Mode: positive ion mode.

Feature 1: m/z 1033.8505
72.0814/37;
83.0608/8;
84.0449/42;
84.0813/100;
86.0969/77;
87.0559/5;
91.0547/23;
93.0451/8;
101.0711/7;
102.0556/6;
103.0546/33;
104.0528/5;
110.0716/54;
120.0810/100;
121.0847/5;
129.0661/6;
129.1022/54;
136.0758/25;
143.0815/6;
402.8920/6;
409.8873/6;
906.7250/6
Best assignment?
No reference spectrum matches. Formula: undetermined. By mass alone: 143.0815 C6H11N2O2+, 129.0661 C5H9N2O2+, 120.0810 C8H10N+, 110.0716 C5H8N3+, 103.0546 C8H7+, 102.0556 C4H8NO2+, 101.0711 C4H9N2O+, 93.0451 C5H5N2+, 91.0547 C7H7+, 87.0559 C3H7N2O+, 86.0969 C5H12N+, 84.0813 C5H10N+, 84.0449 C4H6NO+, 83.0608 C4H7N2+, 72.0814 C4H10N+. Often a marker: 120.0810 (phenylalanine immonium), 110.0716 (histidine immonium), 91.0547 (benzyl or tropylium); isomers are possible. Observed at 4.9 min.

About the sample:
Acquired on: Q Exactive
Preparation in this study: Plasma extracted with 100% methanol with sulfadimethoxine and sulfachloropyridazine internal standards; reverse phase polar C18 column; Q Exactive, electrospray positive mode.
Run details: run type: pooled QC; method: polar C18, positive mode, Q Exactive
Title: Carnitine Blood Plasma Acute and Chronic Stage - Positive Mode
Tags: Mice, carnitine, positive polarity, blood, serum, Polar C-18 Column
